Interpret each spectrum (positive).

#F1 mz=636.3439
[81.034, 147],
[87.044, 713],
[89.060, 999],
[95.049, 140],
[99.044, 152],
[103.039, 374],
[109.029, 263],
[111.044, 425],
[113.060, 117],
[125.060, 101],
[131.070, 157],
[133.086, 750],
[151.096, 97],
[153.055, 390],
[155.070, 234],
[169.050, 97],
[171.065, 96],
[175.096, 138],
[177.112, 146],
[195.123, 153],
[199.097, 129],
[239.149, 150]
Ion C26H54NO16+, likely [M+NH4]+ of C26H50O16; structure open. Observed at 4.1 min.
Peak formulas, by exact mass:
81.034: C5H5O+
87.044: C4H7O2+
89.060: C4H9O2+
95.049: C6H7O+
99.044: C5H7O2+
103.039: C4H7O3+
109.029: C6H5O2+
111.044: C6H7O2+
113.060: C6H9O2+
125.060: C7H9O2+
131.070: C6H11O3+
133.086: C6H13O3+
151.096: C6H15O4+
153.055: C8H9O3+
155.070: C8H11O3+
169.050: C8H9O4+
171.065: C8H11O4+
175.096: C8H15O4+
177.112: C8H17O4+
195.123: C8H19O5+
199.097: C10H15O4+
239.149: C10H23O6+

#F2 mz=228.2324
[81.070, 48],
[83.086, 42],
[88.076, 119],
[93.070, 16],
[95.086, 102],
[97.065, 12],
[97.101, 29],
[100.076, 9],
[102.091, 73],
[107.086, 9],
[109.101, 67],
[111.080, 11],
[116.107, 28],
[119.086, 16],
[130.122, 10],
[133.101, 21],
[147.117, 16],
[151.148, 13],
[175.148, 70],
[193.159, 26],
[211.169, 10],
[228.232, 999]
Tentatively Tetradecanamide, CCCCCCCCCCCCCC(N)=O or a related isomer (C14H29NO, [M+H]+). Observed at 10.8 min.
Chance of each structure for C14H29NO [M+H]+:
0.69 Tetradecanamide, CCCCCCCCCCCCCC(N)=O
0.31 other
Peak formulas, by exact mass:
81.070: C6H9+
83.086: C6H11+
88.076: C4H10NO+
93.070: C7H9+
95.086: C7H11+
97.065: C6H9O+
97.101: C7H13+
100.076: C5H10NO+
102.091: C5H12NO+
107.086: C8H11+
109.101: C8H13+
111.080: C7H11O+
116.107: C6H14NO+
130.122: C7H16NO+ (C7H14 lost)
151.148: C11H19+ (C3H11NO lost)
228.232: C14H30NO+ (precursor)

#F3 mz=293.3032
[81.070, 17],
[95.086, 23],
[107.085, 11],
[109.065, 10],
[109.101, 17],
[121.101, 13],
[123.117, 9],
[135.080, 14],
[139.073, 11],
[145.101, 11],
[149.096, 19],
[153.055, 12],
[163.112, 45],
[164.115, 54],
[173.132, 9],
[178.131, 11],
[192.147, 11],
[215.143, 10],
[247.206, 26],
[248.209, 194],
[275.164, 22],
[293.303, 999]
Fragments with one fitting formula: 81.070 C6H9+. Observed at 9.0 min.

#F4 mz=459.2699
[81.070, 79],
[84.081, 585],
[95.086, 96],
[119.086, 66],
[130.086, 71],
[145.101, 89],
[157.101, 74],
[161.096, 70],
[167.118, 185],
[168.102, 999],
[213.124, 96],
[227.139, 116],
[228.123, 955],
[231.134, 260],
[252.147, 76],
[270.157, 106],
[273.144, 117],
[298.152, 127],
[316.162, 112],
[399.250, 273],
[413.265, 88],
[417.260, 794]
Ion C22H39N2O8+, likely [M+H]+ of C22H38N2O8; structure open. Observed at 7.0 min.
Peak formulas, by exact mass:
81.070: C6H9+
84.081: C5H10N+
95.086: C7H11+
119.086: C9H11+
130.086: C6H12NO2+
145.101: C11H13+
157.101: C12H13+
161.096: C11H13O+
167.118: C9H15N2O+
168.102: C9H14NO2+
213.124: C10H17N2O3+
227.139: C11H19N2O3+
228.123: C11H18NO4+
231.134: C10H19N2O4+
270.157: C13H22N2O4+•
273.144: C12H21N2O5+
298.152: C14H22N2O5+•
316.162: C14H24N2O6+•
399.250: C20H35N2O6+ (C2H4O2 lost)
413.265: C21H37N2O6+ (CH2O2 lost)
417.260: C20H37N2O7+ (C2H2O lost)

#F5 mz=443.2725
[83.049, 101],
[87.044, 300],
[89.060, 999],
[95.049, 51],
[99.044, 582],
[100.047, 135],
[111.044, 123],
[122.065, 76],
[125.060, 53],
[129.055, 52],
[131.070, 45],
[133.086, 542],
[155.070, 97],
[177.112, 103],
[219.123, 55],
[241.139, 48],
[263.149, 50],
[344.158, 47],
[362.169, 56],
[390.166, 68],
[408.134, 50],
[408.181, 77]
Fragments with one fitting formula: 155.070 C8H11O3+, 133.086 C6H13O3+, 129.055 C6H9O3+, 125.060 C7H9O2+, 111.044 C6H7O2+, 99.044 C5H7O2+, 95.049 C6H7O+, 89.060 C4H9O2+, 87.044 C4H7O2+, 83.049 C5H7O+. Observed at 5.2 min.

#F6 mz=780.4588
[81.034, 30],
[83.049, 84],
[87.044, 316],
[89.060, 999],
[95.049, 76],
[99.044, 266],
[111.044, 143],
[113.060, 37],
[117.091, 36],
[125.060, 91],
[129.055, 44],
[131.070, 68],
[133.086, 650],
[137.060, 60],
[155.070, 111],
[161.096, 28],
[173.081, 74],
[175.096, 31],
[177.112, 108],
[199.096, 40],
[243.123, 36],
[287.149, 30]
Fragments with one fitting formula: 173.081 C8H13O4+, 155.070 C8H11O3+, 137.060 C8H9O2+, 133.086 C6H13O3+, 131.070 C6H11O3+, 125.060 C7H9O2+, 111.044 C6H7O2+, 99.044 C5H7O2+, 95.049 C6H7O+, 89.060 C4H9O2+, 87.044 C4H7O2+, 83.049 C5H7O+. Observed at 5.0 min.

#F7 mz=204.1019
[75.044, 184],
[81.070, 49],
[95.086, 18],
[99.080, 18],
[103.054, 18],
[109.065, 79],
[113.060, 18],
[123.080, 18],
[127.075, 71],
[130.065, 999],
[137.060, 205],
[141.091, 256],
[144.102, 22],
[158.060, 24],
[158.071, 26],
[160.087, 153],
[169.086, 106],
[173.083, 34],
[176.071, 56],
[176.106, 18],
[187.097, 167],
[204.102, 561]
Ion C12H14NO2+, likely [M+H]+ of C12H13NO2; structure open. A better scan would help confirm this. Observed at 4.4 min.
Chance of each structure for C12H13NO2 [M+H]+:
0.43 Ethyl 3-indoleacetate, CCOC(=O)Cc1c[nH]c2ccccc12
0.57 other
Peak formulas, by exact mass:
75.044: C3H7O2+
81.070: C6H9+
109.065: C7H9O+ (C5H5NO lost)
127.075: C7H11O2+ (C5H3N lost)
130.065: C9H8N+ (C3H6O2 lost)
137.060: C8H9O2+ (C4H5N lost)
176.071: C10H10NO2+ (C2H4 lost)
204.102: C12H14NO2+ (precursor)

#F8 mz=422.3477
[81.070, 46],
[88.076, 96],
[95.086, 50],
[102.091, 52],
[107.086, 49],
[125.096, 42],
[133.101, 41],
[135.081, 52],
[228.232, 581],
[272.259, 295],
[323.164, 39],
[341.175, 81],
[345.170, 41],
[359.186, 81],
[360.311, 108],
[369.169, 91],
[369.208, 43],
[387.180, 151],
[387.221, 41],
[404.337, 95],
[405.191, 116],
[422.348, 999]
Ion C22H48NO6+, likely [M+H]+ of C22H47NO6; structure open. Observed at 7.6 min.
Peak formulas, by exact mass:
81.070: C6H9+
88.076: C4H10NO+
95.086: C7H11+
102.091: C5H12NO+
107.086: C8H11+
125.096: C8H13O+
133.101: C10H13+
135.081: C9H11O+
228.232: C14H30NO+
272.259: C16H34NO2+
360.311: C20H42NO4+ (C2H6O2 lost)
404.337: C22H46NO5+ (H2O lost)
422.348: C22H48NO6+ (precursor)

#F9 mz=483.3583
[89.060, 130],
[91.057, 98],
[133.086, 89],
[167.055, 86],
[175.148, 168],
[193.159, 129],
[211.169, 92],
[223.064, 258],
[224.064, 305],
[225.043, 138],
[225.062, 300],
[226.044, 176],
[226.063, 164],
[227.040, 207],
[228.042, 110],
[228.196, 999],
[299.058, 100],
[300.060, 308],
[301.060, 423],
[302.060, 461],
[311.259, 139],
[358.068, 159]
Fragments with one fitting formula: 133.086 C6H13O3+, 89.060 C4H9O2+. Observed at 10.9 min.

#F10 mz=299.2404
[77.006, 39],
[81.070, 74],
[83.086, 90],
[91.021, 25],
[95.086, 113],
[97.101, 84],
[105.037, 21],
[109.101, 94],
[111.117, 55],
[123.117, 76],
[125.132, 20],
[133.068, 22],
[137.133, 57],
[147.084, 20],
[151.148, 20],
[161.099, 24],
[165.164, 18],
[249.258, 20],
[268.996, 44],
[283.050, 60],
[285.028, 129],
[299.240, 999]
Ion C18H35OS+, likely [M+H]+ of C18H34OS; structure open. Observed at 11.0 min.
Peak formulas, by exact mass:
77.006: C2H5OS+
81.070: C6H9+
83.086: C6H11+
91.021: C3H7OS+
95.086: C7H11+
97.101: C7H13+
105.037: C4H9OS+
109.101: C8H13+
111.117: C8H15+
123.117: C9H15+
125.132: C9H17+
133.068: C6H13OS+
137.133: C10H17+
147.084: C7H15OS+
151.148: C11H19+
161.099: C8H17OS+
165.164: C12H21+
249.258: C18H33+ (H2OS lost)
299.240: C18H35OS+ (precursor)

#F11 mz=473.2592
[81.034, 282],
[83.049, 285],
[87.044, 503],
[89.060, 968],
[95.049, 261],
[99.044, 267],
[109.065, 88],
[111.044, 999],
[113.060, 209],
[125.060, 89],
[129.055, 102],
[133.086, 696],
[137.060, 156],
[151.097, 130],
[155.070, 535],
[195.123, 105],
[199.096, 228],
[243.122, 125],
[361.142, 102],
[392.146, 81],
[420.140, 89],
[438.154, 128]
Ion C20H41O12+, likely [M+H]+ of C20H40O12; structure open. Observed at 3.3 min.
Peak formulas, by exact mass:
81.034: C5H5O+
83.049: C5H7O+
87.044: C4H7O2+
89.060: C4H9O2+
95.049: C6H7O+
99.044: C5H7O2+
109.065: C7H9O+
111.044: C6H7O2+
113.060: C6H9O2+
125.060: C7H9O2+
129.055: C6H9O3+
133.086: C6H13O3+
137.060: C8H9O2+
151.097: C6H15O4+
155.070: C8H11O3+
195.123: C8H19O5+
199.096: C10H15O4+
243.122: C12H19O5+

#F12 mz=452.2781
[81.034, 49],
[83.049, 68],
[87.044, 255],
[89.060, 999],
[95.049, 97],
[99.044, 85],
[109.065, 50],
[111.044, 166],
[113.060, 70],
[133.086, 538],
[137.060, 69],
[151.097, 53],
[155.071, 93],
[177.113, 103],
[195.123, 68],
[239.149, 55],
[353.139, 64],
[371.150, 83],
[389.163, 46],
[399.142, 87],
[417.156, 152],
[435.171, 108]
Fragments with one fitting formula: 155.071 C8H11O3+, 151.097 C6H15O4+, 133.086 C6H13O3+, 113.060 C6H9O2+, 111.044 C6H7O2+, 109.065 C7H9O+, 99.044 C5H7O2+, 95.049 C6H7O+, 89.060 C4H9O2+, 87.044 C4H7O2+, 83.049 C5H7O+. Tentative formulas, best first: C21H43NO7P+, score 0.13. Observed at 4.9 min.

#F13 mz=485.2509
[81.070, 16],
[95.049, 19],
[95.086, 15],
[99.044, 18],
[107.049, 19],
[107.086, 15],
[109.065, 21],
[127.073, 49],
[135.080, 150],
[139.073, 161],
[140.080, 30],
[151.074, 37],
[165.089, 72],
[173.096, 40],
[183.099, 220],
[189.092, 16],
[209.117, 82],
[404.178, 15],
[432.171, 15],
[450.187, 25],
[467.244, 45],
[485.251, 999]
Tentative formulas, best first: C26H38NaO7+, score 0.64. If right, neutral C26H38O7, [M+Na]+. If C26H38NaO7+: main product ions: 209.117 C12H17O3+, 189.092 C12H13O2+, 183.099 C8H16NaO3+, 173.096 C12H13O+, 165.089 C8H14NaO2+, 151.074 C7H12NaO2+, 139.073 C6H12NaO2+, 135.080 C9H11O+, 127.073 C5H12NaO2+, 109.065 C7H9O+, 107.086 C8H11+, 107.049 C7H7O+, 99.044 C5H7O2+, 95.086 C7H11+, 95.049 C6H7O+, 81.070 C6H9+. Observed at 5.9 min.

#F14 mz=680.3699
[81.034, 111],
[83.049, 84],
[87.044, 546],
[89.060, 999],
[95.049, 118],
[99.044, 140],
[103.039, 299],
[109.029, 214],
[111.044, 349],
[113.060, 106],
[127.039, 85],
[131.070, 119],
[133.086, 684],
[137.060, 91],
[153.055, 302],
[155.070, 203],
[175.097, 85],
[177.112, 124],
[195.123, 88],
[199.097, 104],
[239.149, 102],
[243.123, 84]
Tentative formulas, best first: C28H58NO17+, score 0.53. If right, neutral C28H54O17, [M+NH4]+. If C28H58NO17+: fragment formulas: 243.123 C12H19O5+, 239.149 C10H23O6+, 199.097 C10H15O4+, 195.123 C8H19O5+, 177.112 C8H17O4+, 175.097 C8H15O4+, 155.070 C8H11O3+, 153.055 C8H9O3+, 137.060 C8H9O2+, 133.086 C6H13O3+, 131.070 C6H11O3+, 127.039 C6H7O3+, 113.060 C6H9O2+, 111.044 C6H7O2+, 109.029 C6H5O2+, 103.039 C4H7O3+, 99.044 C5H7O2+, 95.049 C6H7O+, 89.060 C4H9O2+, 87.044 C4H7O2+, 83.049 C5H7O+, 81.034 C5H5O+. Observed at 4.2 min.

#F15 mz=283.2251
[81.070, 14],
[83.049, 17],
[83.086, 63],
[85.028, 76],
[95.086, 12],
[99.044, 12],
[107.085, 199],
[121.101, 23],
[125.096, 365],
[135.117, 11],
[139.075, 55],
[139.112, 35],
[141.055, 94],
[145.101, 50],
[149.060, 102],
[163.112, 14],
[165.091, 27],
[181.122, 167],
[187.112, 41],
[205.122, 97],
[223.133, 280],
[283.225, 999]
Fragments with one fitting formula: 141.055 C7H9O3+, 139.112 C9H15O+, 125.096 C8H13O+, 121.101 C9H13+, 107.085 C8H11+, 85.028 C4H5O2+, 83.086 C6H11+. Observed at 8.1 min.

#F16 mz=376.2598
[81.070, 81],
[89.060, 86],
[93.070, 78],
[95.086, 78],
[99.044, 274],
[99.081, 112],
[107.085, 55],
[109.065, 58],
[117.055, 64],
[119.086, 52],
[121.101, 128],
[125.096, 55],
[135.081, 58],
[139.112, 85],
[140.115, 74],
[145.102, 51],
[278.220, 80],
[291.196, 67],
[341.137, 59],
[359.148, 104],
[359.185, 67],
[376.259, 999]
Fragments with one fitting formula: 145.102 C11H13+, 139.112 C9H15O+, 135.081 C9H11O+, 125.096 C8H13O+, 121.101 C9H13+, 119.086 C9H11+, 117.055 C5H9O3+, 109.065 C7H9O+, 107.085 C8H11+, 99.081 C6H11O+, 99.044 C5H7O2+, 95.086 C7H11+, 93.070 C7H9+, 89.060 C4H9O2+, 81.070 C6H9+. Observed at 7.2 min.

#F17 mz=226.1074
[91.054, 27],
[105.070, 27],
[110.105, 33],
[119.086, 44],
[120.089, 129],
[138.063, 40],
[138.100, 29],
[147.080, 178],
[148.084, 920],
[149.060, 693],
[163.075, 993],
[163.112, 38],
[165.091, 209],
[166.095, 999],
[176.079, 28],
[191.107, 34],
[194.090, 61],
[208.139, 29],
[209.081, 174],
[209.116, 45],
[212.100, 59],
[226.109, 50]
Ion formula C11H16NO4+; adduct and structure open. Observed at 5.9 min.
Peak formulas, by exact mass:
119.086: C9H11+
147.080: C10H11O+ (CH5NO3 lost)
149.060: C9H9O2+ (C2H7NO2 lost)
163.075: C10H11O2+ (CH5NO2 lost)
165.091: C10H13O2+ (CH3NO2 lost)
209.081: C11H13O4+ (NH3 lost)
226.109: C11H16NO4+ (precursor)

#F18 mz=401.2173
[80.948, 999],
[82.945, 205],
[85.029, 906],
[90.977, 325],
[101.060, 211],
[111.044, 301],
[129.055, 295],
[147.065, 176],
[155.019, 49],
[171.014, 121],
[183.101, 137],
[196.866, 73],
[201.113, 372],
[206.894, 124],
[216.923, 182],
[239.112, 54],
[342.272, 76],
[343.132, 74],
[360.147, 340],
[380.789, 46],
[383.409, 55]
Ion formula C20H33O8+; adduct and structure open. A better scan would help confirm this. Observed at 13.1 min.
Peak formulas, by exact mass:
85.029: C4H5O2+
101.060: C5H9O2+
111.044: C6H7O2+
129.055: C6H9O3+
147.065: C6H11O4+
155.019: C3H7O7+
171.014: C3H7O8+
183.101: C10H15O3+
201.113: C10H17O4+
239.112: C9H19O7+

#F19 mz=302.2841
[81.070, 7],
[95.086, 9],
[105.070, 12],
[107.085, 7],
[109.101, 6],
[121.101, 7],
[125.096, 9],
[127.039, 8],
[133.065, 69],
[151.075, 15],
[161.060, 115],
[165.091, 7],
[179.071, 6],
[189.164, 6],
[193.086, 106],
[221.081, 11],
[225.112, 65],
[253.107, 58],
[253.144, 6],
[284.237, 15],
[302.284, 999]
Tentative composition C21H36N+. This ion alone may not settle the call. Observed at 8.8 min.

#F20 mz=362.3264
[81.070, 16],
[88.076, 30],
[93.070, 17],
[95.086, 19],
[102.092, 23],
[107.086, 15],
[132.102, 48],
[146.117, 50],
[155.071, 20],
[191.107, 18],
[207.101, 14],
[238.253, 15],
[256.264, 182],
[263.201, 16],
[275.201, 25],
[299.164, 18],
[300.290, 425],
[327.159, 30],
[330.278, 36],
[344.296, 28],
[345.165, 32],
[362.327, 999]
Ion C20H44NO4+, likely [M+H]+ of C20H43NO4; structure open. Observed at 8.7 min.
Peak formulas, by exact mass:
88.076: C4H10NO+
95.086: C7H11+
102.092: C5H12NO+
132.102: C6H14NO2+
146.117: C7H16NO2+
256.264: C16H34NO+
300.290: C18H38NO2+ (C2H6O2 lost)
362.327: C20H44NO4+ (precursor)

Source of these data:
Source given for the study: environmental samples
MS platform: Q Exactive
Study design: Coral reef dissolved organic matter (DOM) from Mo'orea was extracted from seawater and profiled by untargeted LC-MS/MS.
Setting: coral reef, Mo'orea
Method: Q Exactive LC-MS/MS, PPL extract
Material: seawater DOM (PPL extract)
Data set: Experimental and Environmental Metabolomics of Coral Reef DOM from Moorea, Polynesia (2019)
